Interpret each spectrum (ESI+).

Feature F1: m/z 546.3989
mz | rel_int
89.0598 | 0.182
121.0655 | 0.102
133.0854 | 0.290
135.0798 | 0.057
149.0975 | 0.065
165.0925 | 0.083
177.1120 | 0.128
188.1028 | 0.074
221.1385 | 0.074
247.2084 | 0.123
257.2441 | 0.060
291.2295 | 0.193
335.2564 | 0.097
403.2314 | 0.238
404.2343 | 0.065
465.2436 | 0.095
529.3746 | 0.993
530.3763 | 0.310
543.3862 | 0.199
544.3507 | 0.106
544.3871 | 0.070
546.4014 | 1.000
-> Ion formula probably C29H56NO8+. Retention 6.3 min.
Candidates for C29H52O8 [M+NH4]+, with the chance of each: CCCCCCCCCc1ccc(OCCOCCOCCOCCOCCOCCOCCO)cc1 (0.38) | CCCCCCCCCc1ccccc1OCCOCCOCCOCCOCCOCCOCCO (0.05) | other (0.57)
Fragment ions: 135.0798 C9H11O+ | 403.2314 C20H35O8+ loss of C9H21N | 529.3746 C29H53O8+ loss of NH3 | 546.4014 C29H56NO8+ (precursor)

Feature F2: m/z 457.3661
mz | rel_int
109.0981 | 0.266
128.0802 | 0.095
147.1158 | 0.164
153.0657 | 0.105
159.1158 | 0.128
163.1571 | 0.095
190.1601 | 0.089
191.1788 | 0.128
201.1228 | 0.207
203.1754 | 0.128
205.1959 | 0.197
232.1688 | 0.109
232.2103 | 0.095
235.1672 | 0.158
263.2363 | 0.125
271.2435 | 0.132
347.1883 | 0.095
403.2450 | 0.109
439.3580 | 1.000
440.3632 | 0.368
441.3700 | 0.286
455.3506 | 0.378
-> Ion formula C30H49O3+; adduct and structure open. Retention 8.3 min.

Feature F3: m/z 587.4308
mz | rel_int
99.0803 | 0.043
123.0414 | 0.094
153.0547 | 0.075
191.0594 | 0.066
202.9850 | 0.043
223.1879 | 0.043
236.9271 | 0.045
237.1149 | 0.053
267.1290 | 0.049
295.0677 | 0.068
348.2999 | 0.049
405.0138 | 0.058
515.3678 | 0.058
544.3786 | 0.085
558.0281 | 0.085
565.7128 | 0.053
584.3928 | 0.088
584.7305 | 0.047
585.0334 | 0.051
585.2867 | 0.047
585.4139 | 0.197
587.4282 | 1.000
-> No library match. No confident formula. Small ions: 153.0547 C8H9O3+, 99.0803 C6H11O+. Retention 10.4 min.
